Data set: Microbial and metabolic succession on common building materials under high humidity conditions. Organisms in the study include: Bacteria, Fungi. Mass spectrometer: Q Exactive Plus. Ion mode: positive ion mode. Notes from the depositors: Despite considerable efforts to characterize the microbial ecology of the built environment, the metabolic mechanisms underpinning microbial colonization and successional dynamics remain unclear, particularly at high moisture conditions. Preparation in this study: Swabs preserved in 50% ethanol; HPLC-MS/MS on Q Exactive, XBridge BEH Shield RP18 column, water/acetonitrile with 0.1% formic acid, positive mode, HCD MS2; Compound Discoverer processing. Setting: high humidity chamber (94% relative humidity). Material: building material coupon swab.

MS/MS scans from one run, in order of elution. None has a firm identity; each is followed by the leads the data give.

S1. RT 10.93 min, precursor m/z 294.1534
90.8855 <23>
105.0182 <30>
115.0389 <128> <C5H7O3+>
129.0179 <195> <C5H5O4+>
133.0493 <33>
157.0491 <1000> <C7H9O4+>
158.0515 <51>
Result: [M+NH4]+ of C12H20O7, probably Triethyl citrate, CCOC(=O)CC(O)(CC(=O)OCC)C(=O)OCC.
Candidates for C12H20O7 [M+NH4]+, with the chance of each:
Triethyl citrate, CCOC(=O)CC(O)(CC(=O)OCC)C(=O)OCC, p=0.88
other, p=0.12

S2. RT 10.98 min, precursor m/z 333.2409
54.9804 <45>
57.0703 <85> <C4H9+>
69.0704 <453> <C5H9+>
81.0703 <143> <C6H9+>
83.0859 <131> <C6H11+>
93.0701 <129> <C7H9+>
95.0858 <287> <C7H11+>
107.0857 <335> <C8H11+>
109.1016 <120> <C8H13+>
121.1009 <120> <C9H13+>
123.1165 <74> <C9H15+>
125.1320 <50> <C9H17+>
135.1167 <90> <C10H15+>
145.1014 <68> <C11H13+>
147.1157 <73> <C11H15+>
149.1321 <1000> <C11H17+>
163.1482 <74> <C12H19+>
173.0964 <90> <C12H13O+>
191.1058 <79> <C12H15O2+>
219.2100 <113> <C16H27+>
243.0755 <69>
245.1540 <65> <C16H21O2+ (C5H12O lost)>
325.2337 <71>
Result: Likely formula C21H32O3 ([M+H]+, ion C21H33O3+).
Candidates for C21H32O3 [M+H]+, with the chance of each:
Demethylincisterol A3, CC(C)C(C)C=CC(C)C1CCC2C3=CC(=O)OC3(O)CCC21C, p=0.33
Camphosterol A, CC(C=CC(C)C1CCC2C3=CC(=O)OC3CCC21C)C(C)CO, p=0.12
Fusariumin C, CCC(C)C(C)C=CC(C)C1CCC2=C(C(=O)O)C(=O)CCC21C, p=0.05
Fusosteride A, CC(C)C(C)C=CC(C)C1CCC2=C(CC(=O)O)C(=O)CCC21C, p=0.05
other, p=0.45

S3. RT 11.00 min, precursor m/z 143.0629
55.0549 <99> <C4H7+ (C2H4N2S lost)>
57.9145 <36>
58.0657 <39> <C3H8N+ (C3H3NS lost)>
69.0452 <658> <C3H5N2+ (C3H6S lost)>
72.9189 <58>
75.0265 <189> <C3H7S+ (C3H4N2 lost)>
79.8942 <47>
83.0862 <101> <C6H11+ (N2S lost)>
85.0649 <43>
97.0286 <83>
97.0651 <59>
97.0955 <56>
97.1013 <204>
113.9349 <53>
125.0231 <536>
125.0963 <49>
143.0631 <1000> <C6H11N2S+ precursor>
Result: Likely formula C6H10N2S ([M+H]+, ion C6H11N2S+). This scan alone may not settle the call.
Candidates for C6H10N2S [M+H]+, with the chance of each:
3-imidazol-1-ylpropane-1-thiol, SCCCn1ccnc1, p=0.17
other, p=0.83

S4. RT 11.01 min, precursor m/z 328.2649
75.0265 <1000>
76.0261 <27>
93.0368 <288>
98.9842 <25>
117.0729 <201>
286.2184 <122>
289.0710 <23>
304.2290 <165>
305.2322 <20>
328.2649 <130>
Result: Losses from the precursor: C3H6 to 286.2184. Candidate ion formulas, none certain: C19H38NOS+ 0.31. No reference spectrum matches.

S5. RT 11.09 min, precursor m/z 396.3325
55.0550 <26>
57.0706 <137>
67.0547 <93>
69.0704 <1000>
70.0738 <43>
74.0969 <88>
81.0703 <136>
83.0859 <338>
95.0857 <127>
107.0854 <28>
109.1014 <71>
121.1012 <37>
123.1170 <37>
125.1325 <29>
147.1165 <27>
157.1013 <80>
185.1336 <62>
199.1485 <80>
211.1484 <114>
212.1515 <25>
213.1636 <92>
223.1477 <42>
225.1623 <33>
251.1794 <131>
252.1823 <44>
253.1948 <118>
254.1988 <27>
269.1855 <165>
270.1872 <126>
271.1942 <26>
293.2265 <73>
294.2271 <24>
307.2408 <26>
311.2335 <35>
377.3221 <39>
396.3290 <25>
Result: Best ion formula, uncertain: C28H43O+. The selected precursor is its M+1 isotope peak.

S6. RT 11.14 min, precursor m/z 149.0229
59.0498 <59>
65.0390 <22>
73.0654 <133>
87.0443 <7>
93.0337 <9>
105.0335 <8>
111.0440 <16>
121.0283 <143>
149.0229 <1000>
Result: Ion formula C8H5O3+; adduct and structure open.

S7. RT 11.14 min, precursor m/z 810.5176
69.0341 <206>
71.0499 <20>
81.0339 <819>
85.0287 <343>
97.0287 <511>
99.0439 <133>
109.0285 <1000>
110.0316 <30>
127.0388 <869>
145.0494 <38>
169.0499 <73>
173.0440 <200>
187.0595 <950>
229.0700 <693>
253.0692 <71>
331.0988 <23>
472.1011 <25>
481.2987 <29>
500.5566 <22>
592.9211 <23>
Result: Small ions: 127.0388 C6H7O3+, 109.0285 C6H5O2+, 99.0439 C5H7O2+, 97.0287 C5H5O2+, 85.0287 C4H5O2+, 81.0339 C5H5O+, 69.0341 C4H5O+. No confident formula. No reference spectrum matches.

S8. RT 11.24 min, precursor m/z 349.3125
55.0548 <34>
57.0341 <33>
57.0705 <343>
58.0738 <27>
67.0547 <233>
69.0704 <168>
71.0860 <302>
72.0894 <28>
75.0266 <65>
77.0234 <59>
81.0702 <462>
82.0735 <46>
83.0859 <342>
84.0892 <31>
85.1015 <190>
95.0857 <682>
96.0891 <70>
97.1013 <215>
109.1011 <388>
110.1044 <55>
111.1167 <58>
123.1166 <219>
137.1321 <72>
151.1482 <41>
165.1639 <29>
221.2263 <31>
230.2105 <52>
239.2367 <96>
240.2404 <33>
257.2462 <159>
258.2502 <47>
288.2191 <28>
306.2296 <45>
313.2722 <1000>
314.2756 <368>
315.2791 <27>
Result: Likely the lipid MG 16:0 (C19H38O4, [M+NH4]+). The selected precursor is its M+1 isotope peak.

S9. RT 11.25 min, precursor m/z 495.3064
159.7974 <59>
249.9595 <78>
334.2077 <69>
344.8560 <68>
369.2382 <776> <C22H34NaO3+>
370.2399 <94>
377.1239 <76>
495.3053 <1000> <C29H44NaO5+ precursor>
Result: Best ion formula, uncertain: C29H44NaO5+. This ion alone may not settle the call.

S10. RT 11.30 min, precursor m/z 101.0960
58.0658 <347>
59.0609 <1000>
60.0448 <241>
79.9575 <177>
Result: Best ion formula, uncertain: C6H13O+. This scan alone may not settle the call. Much of the strong signal is not assigned to this ion.

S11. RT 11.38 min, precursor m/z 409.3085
69.0704 <599> <C5H9+>
81.0702 <184> <C6H9+>
83.0860 <247> <C6H11+>
93.0701 <48> <C7H9+>
95.0859 <130> <C7H11+>
107.0856 <117> <C8H11+>
109.1014 <97> <C8H13+>
121.1013 <106> <C9H13+>
123.1170 <116> <C9H15+>
145.1011 <58> <C11H13+>
163.1483 <112> <C12H19+>
171.0806 <122> <C12H11O+>
173.0959 <330> <C12H13O+>
183.1162 <50> <C14H15+>
185.1329 <105> <C14H17+>
191.1068 <98> <C12H15O2+>
195.1167 <55> <C15H15+>
201.1268 <52> <C14H17O+>
213.1273 <252> <C15H17O+>
223.1474 <53> <C17H19+>
225.1278 <107> <C16H17O+>
227.1422 <240> <C16H19O+>
229.1589 <102> <C16H21O+>
241.1587 <52> <C17H21O+>
265.1593 <140> <C19H21O+>
267.1727 <319> <C19H23O+>
268.1799 <51>
283.1676 <96> <C19H23O2+>
284.1742 <249>
285.1838 <775> <C19H25O2+>
286.1886 <117>
295.2049 <113> <C21H27O+>
309.2216 <102> <C22H29O+>
321.2206 <130> <C23H29O+ (C5H12O lost)>
391.2985 <167> <C28H39O+ (H2O lost)>
409.3094 <1000> <C28H41O2+ precursor>
Result: Ion formula C28H41O2+; adduct and structure open. This scan alone may not settle the call.

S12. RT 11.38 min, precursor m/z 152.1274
57.0342 <79> <C3H5O+ (C3H13NO2 lost)>
59.0497 <111> <C3H7O+ (C3H11NO2 lost)>
69.0341 <458> <C4H5O+ (C2H13NO2 lost)>
73.0653 <1000> <C4H9O+ (C2H9NO2 lost)>
88.0434 <45>
89.0602 <537> <C4H9O2+ (C2H9NO lost)>
90.0203 <49>
108.1013 <51>
115.8674 <50>
117.0909 <105> <C6H13O2+ (H2O + NH3 lost)>
135.1016 <346> <C6H15O3+ (NH3 lost)>
Result: [M+NH4]+ of C6H14O3, probably 2-(2-Ethoxyethoxy)ethanol, CCOCCOCCO.
Candidates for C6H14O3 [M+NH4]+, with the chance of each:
2-(2-Ethoxyethoxy)ethanol, CCOCCOCCO, p=0.77
other, p=0.23

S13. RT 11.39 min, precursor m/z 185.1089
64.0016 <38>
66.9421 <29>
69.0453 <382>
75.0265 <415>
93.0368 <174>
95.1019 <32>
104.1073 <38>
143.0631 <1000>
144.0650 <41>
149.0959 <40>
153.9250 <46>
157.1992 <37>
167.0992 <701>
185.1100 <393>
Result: Losses from the precursor: H2O to 167.0992, C3H6 to 143.0631. No confident formula. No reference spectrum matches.

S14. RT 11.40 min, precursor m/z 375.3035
55.0549 <58> <C4H7+>
57.0706 <72> <C4H9+>
67.0548 <251> <C5H7+>
69.0704 <427> <C5H9+>
79.0547 <56> <C6H7+>
81.0704 <415> <C6H9+>
83.0860 <408> <C6H11+>
93.0703 <83> <C7H9+>
95.0858 <564> <C7H11+>
97.1015 <250> <C7H13+>
107.0859 <89> <C8H11+>
109.1014 <316> <C8H13+>
111.1171 <53> <C8H15+>
121.1012 <449> <C9H13+>
122.1034 <45>
123.1172 <82> <C9H15+>
135.1165 <473> <C10H15+>
148.8123 <47>
149.1328 <158> <C11H17+>
150.1358 <43>
157.1006 <68> <C12H13+>
163.1475 <48> <C12H19+>
172.0865 <45>
192.1266 <44>
209.1321 <52> <C16H17+>
225.1628 <81> <C17H21+>
247.2417 <426> <C18H31+>
248.2458 <101>
249.1641 <417> <C19H21+>
250.1710 <254> <C19H22+•>
253.0579 <51>
265.2516 <487>
266.2570 <83>
339.2877 <405>
340.2924 <80>
375.3033 <1000> <C28H39+ precursor>
Result: Best ion formula, uncertain: C28H39+. This ion alone may not settle the call.

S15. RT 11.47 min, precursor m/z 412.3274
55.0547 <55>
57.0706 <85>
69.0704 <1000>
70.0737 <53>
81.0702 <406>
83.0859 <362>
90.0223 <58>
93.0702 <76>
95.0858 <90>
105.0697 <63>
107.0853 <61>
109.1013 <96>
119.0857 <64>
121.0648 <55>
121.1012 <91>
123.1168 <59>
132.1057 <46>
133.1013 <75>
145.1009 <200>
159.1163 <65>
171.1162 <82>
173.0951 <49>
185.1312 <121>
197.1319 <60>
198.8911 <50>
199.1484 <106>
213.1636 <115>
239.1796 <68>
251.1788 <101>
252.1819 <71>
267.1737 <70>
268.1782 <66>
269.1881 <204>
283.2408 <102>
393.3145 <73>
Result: Ion formula C28H43O2+; adduct and structure open. The selected precursor is its M+1 isotope peak.
